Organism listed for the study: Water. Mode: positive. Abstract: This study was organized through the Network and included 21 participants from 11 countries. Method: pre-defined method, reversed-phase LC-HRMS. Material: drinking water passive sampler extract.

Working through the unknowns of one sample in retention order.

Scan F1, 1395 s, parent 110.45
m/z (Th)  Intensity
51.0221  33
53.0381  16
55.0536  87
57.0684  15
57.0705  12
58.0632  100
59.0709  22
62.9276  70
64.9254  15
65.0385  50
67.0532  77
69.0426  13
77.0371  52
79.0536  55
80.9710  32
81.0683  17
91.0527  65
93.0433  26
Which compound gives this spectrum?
No formula scored well. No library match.

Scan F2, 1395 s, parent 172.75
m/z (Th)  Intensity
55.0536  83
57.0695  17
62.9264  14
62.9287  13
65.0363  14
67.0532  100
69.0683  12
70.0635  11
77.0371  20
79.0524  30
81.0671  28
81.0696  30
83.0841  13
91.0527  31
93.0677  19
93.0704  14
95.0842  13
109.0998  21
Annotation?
No formula scored well. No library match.

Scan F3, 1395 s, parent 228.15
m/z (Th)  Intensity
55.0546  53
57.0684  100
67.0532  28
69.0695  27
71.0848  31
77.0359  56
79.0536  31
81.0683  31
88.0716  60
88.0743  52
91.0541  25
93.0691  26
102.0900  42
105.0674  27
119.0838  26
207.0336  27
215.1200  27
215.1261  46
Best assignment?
Small ions: 91.0541 C7H7+, 69.0695 C5H9+, 55.0546 C4H7+. Possible markers: 91.0541 (benzyl or tropylium). No formula scored well. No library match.

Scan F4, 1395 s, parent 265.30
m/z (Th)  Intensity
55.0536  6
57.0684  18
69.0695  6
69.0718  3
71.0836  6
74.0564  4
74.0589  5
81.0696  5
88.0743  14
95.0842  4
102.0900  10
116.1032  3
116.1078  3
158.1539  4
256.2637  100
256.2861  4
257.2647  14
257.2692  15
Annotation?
No formula scored well. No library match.

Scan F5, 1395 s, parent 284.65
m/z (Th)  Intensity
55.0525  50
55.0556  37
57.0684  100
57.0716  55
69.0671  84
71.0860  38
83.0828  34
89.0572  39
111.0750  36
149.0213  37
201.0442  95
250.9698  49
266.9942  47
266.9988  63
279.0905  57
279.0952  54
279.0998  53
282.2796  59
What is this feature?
Small ions: 71.0860 C5H11+. No formula scored well. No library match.

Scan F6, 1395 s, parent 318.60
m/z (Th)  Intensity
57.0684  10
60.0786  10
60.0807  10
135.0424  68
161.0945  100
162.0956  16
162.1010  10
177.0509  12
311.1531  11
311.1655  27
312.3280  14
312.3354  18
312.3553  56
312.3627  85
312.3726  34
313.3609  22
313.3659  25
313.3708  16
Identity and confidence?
Small ions: 60.0807 C3H10N+. No formula scored well. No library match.

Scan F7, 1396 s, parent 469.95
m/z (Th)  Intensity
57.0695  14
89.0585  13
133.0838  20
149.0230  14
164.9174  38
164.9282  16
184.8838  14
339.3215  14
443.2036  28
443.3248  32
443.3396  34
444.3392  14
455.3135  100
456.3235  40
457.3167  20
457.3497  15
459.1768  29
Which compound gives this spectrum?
Small ions: 149.0230 C8H5O3+, 57.0695 C4H9+. No formula scored well. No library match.

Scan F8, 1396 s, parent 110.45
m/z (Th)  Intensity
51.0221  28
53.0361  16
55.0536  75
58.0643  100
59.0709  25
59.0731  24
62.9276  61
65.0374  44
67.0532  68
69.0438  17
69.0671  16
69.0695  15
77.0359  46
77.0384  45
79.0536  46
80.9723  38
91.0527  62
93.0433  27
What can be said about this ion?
No formula scored well. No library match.

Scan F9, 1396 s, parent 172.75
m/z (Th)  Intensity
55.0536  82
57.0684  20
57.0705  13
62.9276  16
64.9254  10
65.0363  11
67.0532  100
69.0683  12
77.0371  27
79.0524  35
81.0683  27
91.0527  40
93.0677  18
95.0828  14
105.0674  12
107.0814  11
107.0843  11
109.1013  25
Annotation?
No formula scored well. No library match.

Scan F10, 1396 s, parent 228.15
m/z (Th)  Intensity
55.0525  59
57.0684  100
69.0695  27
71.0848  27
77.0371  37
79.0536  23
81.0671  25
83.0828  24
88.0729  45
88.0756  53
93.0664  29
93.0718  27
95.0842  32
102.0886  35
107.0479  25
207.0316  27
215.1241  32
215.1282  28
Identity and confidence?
Small ions: 69.0695 C5H9+. No formula scored well. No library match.

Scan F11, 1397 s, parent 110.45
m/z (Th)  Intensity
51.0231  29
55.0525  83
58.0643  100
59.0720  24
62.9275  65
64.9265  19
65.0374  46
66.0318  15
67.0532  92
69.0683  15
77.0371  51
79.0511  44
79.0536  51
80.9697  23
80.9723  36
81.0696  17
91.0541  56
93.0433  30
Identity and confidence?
No formula scored well. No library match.

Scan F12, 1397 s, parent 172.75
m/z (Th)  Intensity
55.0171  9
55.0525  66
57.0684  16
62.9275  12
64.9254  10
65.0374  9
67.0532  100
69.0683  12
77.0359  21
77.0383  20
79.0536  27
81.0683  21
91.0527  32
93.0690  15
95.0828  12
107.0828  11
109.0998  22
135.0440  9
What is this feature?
No formula scored well. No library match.

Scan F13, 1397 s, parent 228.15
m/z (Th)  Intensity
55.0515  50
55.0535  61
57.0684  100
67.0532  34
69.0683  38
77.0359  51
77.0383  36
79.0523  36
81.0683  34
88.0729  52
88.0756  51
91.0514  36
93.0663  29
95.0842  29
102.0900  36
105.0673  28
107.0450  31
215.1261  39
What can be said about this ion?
Small ions: 77.0383 C6H5+. No formula scored well. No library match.

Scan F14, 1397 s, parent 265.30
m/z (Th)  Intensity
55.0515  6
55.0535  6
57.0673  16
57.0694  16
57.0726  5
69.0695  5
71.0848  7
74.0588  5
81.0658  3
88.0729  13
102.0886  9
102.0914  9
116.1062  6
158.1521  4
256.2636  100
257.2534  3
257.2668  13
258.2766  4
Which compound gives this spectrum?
Small ions: 57.0694 C4H9+. No formula scored well. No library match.

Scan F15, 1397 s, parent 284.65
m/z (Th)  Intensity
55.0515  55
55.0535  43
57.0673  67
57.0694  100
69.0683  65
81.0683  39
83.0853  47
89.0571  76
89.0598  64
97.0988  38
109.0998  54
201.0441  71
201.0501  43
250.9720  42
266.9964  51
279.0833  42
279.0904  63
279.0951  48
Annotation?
Small ions: 83.0853 C6H11+, 57.0694 C4H9+. No formula scored well. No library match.

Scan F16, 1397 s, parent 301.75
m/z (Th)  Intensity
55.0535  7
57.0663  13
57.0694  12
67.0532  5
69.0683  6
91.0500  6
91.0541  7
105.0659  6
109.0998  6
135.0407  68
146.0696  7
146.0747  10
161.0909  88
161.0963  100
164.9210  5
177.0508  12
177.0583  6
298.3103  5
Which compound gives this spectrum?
Small ions: 91.0541 C7H7+, 57.0694 C4H9+. No formula scored well. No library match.

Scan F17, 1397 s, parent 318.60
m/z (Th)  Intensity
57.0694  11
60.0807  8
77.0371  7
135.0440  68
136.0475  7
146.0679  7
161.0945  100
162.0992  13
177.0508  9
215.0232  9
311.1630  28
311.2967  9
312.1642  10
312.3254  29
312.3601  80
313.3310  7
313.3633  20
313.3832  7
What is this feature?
Small ions: 60.0807 C3H10N+, 57.0694 C4H9+. No formula scored well. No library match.

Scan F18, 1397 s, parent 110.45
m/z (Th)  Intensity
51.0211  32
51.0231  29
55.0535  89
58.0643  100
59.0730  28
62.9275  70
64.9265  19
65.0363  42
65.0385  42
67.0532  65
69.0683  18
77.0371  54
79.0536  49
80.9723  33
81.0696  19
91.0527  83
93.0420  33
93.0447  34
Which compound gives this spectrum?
No formula scored well. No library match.

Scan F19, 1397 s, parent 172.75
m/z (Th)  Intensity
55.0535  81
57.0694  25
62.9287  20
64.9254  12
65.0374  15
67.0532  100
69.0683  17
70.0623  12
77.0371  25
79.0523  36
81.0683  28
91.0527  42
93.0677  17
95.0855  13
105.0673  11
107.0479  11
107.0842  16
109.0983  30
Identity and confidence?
No formula scored well. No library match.

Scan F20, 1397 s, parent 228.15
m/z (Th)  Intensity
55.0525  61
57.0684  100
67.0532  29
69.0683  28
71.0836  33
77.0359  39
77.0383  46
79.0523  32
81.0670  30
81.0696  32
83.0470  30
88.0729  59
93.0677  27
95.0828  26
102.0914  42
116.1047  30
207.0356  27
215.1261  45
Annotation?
Small ions: 81.0696 C6H9+, 77.0383 C6H5+. No formula scored well. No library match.

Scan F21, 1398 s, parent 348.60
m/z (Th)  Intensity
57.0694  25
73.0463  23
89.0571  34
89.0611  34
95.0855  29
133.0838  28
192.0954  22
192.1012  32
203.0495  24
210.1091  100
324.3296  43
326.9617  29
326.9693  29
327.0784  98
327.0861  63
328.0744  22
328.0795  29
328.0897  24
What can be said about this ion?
Small ions: 95.0855 C7H11+, 57.0694 C4H9+. No formula scored well. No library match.

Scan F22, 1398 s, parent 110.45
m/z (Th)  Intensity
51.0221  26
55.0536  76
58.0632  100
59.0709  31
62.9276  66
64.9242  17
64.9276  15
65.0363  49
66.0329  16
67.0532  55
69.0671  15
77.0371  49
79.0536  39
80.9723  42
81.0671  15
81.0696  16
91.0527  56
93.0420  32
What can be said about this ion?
No formula scored well. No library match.

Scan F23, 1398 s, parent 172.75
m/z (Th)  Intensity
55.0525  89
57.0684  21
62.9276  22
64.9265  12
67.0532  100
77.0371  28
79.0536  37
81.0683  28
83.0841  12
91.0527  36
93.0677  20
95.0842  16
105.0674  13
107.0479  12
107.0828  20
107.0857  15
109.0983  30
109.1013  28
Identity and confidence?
No formula scored well. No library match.

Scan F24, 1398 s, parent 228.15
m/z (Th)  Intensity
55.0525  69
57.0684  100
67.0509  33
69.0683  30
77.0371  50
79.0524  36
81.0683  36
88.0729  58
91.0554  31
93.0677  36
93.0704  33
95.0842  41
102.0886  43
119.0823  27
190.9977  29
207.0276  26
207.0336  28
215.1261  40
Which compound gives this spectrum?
Small ions: 93.0704 C7H9+. No formula scored well. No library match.

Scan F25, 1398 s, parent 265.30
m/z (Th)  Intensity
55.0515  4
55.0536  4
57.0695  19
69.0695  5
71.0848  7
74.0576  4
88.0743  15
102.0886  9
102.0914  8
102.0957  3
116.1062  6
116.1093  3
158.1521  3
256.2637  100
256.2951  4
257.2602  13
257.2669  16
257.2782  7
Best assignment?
Small ions: 57.0695 C4H9+. No formula scored well. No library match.
